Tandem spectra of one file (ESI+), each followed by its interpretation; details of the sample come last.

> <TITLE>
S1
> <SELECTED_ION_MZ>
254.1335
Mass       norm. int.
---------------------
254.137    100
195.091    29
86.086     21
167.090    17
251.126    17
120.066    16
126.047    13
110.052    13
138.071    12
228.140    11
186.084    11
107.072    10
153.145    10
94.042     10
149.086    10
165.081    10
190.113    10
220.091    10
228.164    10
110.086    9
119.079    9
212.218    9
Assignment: No confident match or formula. Elutes at 8.8 min.

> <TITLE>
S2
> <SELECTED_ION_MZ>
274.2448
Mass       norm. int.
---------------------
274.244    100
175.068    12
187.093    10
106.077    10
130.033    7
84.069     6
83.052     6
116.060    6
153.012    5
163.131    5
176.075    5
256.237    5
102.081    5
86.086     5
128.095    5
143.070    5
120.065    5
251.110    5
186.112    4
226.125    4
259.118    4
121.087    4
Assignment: Unknown. Elutes at 8.8 min.

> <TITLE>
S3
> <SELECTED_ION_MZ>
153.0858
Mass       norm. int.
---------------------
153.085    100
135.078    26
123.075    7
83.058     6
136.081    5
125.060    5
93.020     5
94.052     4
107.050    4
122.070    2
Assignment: Precursor loses CH2O to 123.075. Tentative formulas, best first: C4H13N2O4+ 0.51. Top candidate: [M+H]+ of C4H12N2O4. Assuming C4H13N2O4+: fragment formulas: 135.078 C4H11N2O3+, 123.075 C3H11N2O3+. Elutes at 8.8 min.

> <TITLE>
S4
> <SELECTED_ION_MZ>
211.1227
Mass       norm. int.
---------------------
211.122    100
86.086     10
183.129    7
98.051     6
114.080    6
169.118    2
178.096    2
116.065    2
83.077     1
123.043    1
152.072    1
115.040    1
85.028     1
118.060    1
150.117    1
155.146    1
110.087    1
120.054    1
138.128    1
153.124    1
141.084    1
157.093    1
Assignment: Precursor loses CO to 183.129. Low-mass fragments fit 138.128 C9H16N+. Elutes at 8.8 min.

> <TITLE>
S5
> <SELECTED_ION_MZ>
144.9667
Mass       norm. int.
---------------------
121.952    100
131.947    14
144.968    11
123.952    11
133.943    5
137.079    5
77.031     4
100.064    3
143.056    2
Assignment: Reads as inorganic or metal-containing ion. Elutes at 8.8 min.

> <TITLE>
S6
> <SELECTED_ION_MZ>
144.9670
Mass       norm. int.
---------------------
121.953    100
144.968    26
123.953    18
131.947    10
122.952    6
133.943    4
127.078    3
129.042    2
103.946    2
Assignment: Reads as inorganic or metal-containing ion. Elutes at 8.9 min.

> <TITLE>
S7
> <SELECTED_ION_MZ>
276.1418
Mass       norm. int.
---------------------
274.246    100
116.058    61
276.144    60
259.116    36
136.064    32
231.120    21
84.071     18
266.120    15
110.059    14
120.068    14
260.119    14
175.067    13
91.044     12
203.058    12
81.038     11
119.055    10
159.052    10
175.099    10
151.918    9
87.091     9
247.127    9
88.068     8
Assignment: Precursor loses NH3 to 259.116, CH3NO to 231.120. Low-mass fragments fit 87.091 C4H11N2+. Elutes at 8.9 min.

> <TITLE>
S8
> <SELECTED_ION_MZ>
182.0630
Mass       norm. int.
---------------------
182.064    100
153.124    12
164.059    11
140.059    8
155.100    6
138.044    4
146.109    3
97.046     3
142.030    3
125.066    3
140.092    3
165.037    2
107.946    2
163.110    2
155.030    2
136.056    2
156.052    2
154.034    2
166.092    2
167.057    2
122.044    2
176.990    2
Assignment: Precursor loses NH3 to 165.037, CH2O2 to 136.056. Elutes at 8.9 min.

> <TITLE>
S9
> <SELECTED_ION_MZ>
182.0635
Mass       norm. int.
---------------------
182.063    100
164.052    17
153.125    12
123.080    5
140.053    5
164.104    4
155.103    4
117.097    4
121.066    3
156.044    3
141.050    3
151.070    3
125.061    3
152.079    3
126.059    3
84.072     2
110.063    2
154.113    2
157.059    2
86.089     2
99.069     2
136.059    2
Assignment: Tentative composition C9H12NOS+. Elutes at 8.9 min.

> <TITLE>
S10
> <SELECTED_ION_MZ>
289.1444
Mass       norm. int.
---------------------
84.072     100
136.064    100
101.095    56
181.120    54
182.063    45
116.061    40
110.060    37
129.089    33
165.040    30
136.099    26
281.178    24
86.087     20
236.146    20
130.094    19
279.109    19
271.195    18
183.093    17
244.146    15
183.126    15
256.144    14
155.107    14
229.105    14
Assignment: No annotation. Elutes at 9.0 min.

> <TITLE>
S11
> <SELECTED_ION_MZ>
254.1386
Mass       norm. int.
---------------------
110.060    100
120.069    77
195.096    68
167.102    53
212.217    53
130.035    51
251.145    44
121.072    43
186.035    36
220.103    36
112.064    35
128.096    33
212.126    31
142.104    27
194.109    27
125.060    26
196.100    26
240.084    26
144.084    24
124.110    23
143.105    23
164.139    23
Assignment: Precursor loses C2H2O to 212.126. Elutes at 9.0 min.

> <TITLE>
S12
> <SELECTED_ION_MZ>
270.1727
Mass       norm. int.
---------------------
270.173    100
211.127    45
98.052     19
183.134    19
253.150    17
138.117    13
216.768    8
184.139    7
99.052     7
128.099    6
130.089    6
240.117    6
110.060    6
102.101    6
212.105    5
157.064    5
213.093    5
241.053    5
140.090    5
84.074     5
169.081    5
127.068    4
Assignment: Low-mass fragments fit 102.101 C4H12N3+. Elutes at 9.2 min.

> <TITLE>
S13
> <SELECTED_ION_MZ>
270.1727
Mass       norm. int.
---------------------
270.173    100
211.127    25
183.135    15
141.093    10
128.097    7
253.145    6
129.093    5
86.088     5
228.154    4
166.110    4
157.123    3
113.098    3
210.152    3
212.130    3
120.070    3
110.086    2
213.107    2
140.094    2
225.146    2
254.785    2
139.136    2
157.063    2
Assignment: Precursor loses NH3 to 253.145, C2H4O2 to 210.152. Low-mass fragments fit 157.123 C9H17O2+. Elutes at 9.2 min.

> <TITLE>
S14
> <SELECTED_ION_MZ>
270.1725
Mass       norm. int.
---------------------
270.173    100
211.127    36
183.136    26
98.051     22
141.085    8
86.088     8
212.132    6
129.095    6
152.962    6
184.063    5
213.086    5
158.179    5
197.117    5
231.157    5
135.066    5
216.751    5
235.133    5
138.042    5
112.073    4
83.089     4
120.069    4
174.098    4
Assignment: Precursor loses H2O + NH3 to 235.133. Elutes at 9.3 min.

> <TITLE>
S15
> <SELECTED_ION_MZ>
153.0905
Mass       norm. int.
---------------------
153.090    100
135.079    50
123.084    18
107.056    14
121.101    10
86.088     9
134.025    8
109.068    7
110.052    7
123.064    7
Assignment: Likely formula C9H12O2 ([M+H]+, ion C9H13O2+). Elutes at 9.3 min.

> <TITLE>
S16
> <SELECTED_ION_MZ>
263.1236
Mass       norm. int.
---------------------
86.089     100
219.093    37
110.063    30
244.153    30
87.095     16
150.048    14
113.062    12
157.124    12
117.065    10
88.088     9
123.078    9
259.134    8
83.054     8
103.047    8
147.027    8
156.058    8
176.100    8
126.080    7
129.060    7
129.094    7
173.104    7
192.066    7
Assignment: Low-mass fragments fit 117.065 C4H9N2O2+, 88.088 C3H10N3+. Elutes at 9.3 min.

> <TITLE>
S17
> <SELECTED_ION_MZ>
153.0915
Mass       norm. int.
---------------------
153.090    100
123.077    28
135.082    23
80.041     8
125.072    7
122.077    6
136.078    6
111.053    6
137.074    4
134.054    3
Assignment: Tentative composition C9H13O2+. This scan alone may not settle the call. Elutes at 9.3 min.

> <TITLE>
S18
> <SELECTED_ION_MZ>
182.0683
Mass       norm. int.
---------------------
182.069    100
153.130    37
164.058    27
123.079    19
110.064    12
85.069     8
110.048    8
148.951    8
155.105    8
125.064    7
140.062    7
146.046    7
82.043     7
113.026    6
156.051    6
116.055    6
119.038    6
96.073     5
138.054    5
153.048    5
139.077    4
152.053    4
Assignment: Precursor loses H2O to 164.058, 2 H2O to 146.046. Elutes at 9.3 min.

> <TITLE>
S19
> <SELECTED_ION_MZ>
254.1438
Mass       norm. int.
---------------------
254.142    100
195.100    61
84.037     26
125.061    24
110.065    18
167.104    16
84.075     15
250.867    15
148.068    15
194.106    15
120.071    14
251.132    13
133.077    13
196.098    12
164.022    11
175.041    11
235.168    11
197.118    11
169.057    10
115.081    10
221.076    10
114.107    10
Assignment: No confident match or formula. Elutes at 9.3 min.

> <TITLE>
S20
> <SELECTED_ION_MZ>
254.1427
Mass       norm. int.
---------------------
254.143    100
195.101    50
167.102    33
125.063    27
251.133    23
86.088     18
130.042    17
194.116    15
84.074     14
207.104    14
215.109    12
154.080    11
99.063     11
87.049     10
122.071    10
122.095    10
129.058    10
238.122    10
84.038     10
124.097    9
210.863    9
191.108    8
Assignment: Unassigned. Elutes at 9.3 min.

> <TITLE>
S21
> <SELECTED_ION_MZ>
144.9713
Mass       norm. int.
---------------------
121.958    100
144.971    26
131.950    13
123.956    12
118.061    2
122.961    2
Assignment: Reads as inorganic or metal-containing ion. Elutes at 9.3 min.

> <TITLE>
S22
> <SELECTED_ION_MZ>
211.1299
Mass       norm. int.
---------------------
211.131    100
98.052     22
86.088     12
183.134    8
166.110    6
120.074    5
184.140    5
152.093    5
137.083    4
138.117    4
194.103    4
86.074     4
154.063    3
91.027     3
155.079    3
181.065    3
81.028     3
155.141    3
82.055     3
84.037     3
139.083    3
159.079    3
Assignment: Precursor loses NH3 to 194.103, CO to 183.134. Elutes at 9.4 min.

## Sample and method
Study organism: Escherichia coli
Acquired on: maXis 4G
Preparation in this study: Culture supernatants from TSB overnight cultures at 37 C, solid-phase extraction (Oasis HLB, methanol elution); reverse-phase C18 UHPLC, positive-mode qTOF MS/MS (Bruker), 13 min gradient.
Medium: tryptic soy broth
Extract: solid-phase extraction, methanol eluate
Material: culture supernatant
Dataset: AMG Bloom Attack
MassIVE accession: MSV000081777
